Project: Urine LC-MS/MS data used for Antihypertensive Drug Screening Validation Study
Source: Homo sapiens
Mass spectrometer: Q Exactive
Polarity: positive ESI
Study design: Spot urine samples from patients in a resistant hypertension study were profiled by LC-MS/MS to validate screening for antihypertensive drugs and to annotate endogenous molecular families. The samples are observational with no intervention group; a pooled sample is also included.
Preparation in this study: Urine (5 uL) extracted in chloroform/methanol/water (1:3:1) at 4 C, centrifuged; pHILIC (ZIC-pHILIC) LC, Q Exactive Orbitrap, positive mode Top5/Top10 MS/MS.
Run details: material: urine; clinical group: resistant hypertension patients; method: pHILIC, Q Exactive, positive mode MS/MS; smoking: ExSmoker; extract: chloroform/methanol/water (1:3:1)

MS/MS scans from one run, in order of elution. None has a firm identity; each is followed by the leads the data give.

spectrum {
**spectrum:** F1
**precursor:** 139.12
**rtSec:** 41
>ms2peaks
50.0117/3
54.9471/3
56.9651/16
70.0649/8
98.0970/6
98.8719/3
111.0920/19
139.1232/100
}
Unassigned.

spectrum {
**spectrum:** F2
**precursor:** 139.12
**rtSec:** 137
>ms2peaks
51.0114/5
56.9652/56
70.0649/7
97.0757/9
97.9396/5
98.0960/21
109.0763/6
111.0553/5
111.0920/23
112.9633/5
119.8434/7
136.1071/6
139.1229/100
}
No annotation.

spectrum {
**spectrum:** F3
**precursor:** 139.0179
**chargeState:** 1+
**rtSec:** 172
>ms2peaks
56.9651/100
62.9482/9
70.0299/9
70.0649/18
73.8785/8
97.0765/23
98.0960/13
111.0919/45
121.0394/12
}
Likely inorganic or metal-containing ion.

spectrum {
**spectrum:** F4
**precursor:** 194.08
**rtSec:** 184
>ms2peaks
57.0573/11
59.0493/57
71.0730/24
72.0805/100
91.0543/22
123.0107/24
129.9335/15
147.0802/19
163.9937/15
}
Low-mass fragments fit 91.0543 C7H7+, 72.0805 C4H10N+, 59.0493 C3H7O+. Often a marker: 91.0543 (benzyl or tropylium); isomers are possible.

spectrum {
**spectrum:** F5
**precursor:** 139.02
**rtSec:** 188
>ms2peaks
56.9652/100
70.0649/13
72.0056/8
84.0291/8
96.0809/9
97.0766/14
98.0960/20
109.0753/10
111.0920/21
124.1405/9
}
No annotation.

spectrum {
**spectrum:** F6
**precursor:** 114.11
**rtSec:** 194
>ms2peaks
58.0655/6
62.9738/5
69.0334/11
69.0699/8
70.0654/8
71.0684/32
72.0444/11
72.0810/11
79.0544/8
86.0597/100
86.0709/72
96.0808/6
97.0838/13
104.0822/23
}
Unassigned.

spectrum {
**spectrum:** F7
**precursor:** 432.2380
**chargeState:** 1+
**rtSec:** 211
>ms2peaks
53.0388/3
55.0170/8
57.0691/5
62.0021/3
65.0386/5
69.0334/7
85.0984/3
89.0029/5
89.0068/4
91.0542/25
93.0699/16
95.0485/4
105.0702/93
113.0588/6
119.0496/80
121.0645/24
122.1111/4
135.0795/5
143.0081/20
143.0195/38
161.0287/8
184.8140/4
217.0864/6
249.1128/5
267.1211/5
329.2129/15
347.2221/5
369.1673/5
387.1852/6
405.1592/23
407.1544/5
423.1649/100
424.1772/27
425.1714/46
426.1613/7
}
Low-mass fragments fit 121.0645 C8H9O+, 105.0702 C8H9+, 93.0699 C7H9+, 91.0542 C7H7+, 69.0334 C4H5O+, 65.0386 C5H5+. Often a marker: 91.0542 (benzyl or tropylium); isomers are possible.

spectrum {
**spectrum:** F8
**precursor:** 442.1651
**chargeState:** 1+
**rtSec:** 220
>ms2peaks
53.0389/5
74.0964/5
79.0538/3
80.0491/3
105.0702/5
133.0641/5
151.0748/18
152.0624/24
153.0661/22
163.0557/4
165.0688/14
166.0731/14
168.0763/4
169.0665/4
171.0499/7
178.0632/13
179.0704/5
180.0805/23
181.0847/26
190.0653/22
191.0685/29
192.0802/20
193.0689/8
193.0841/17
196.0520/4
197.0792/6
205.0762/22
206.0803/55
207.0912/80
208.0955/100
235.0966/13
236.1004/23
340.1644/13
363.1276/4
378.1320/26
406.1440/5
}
Low-mass fragments fit 153.0661 C7H9N2O2+, 105.0702 C8H9+, 74.0964 C4H12N+.

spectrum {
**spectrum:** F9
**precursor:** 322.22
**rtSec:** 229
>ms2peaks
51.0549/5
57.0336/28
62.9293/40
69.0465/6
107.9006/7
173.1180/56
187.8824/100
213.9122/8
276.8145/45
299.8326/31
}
Low-mass fragments fit 57.0336 C3H5O+.

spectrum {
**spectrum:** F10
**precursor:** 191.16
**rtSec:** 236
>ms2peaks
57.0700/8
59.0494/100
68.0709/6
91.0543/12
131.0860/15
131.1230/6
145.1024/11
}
Unassigned.

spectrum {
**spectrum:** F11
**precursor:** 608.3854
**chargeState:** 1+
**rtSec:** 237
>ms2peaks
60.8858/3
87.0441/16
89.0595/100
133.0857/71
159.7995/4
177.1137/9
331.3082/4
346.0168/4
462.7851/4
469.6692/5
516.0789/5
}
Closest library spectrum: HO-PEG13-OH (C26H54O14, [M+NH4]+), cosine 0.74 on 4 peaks; too weak to name it. Low-mass fragments fit 133.0857 C6H13O3+, 89.0595 C4H9O2+, 87.0441 C4H7O2+. Often a marker: 133.0857 (polyethylene glycol unit), 89.0595 (polyethylene glycol unit); isomers are possible.

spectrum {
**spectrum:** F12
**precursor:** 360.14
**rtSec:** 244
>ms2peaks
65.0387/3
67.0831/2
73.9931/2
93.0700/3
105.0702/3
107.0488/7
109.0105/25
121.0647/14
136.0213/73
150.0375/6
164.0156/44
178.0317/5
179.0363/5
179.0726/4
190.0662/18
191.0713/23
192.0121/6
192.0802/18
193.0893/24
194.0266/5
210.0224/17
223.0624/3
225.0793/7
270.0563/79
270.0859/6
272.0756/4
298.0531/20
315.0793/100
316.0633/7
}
Low-mass fragments fit 121.0647 C8H9O+, 107.0488 C7H7O+.

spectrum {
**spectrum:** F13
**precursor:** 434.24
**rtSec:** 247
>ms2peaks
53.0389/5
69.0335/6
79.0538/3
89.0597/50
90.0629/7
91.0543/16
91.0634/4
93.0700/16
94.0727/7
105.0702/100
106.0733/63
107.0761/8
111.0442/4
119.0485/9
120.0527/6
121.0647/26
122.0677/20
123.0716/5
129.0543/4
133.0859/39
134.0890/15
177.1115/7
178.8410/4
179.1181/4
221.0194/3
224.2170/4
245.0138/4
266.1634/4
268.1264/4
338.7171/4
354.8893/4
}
Low-mass fragments fit 133.0859 C6H13O3+, 121.0647 C8H9O+, 105.0702 C8H9+, 93.0700 C7H9+, 91.0543 C7H7+, 89.0597 C4H9O2+, 69.0335 C4H5O+, 53.0389 C4H5+. Often a marker: 133.0859 (polyethylene glycol unit), 91.0543 (benzyl or tropylium), 89.0597 (polyethylene glycol unit); isomers are possible.

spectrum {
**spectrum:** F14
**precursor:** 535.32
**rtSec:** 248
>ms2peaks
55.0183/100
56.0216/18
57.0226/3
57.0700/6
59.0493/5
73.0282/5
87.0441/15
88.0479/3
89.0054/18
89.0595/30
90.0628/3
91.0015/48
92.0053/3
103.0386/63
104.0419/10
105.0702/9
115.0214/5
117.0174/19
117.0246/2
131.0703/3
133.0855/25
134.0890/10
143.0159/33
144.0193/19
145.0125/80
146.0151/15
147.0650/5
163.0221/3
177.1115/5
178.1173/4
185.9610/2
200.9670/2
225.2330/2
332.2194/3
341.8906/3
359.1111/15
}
Low-mass fragments fit 105.0702 C8H9+, 103.0386 C4H7O3+, 89.0595 C4H9O2+, 87.0441 C4H7O2+, 73.0282 C3H5O2+, 57.0700 C4H9+, 55.0183 C3H3O+. Often a marker: 89.0595 (polyethylene glycol unit); isomers are possible.

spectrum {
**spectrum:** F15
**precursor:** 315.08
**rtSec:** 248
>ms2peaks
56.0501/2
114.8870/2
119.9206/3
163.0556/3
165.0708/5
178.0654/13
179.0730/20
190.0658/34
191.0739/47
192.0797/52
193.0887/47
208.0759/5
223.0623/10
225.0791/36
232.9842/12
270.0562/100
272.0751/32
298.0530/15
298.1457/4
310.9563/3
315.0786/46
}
Not annotated.

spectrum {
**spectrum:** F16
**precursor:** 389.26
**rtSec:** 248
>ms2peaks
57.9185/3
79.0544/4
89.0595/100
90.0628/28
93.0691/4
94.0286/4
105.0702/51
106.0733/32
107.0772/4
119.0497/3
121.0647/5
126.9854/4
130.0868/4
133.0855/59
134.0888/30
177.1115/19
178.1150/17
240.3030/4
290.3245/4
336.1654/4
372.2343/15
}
Low-mass fragments fit 121.0647 C8H9O+, 105.0702 C8H9+, 89.0595 C4H9O2+. Often a marker: 89.0595 (polyethylene glycol unit); isomers are possible.
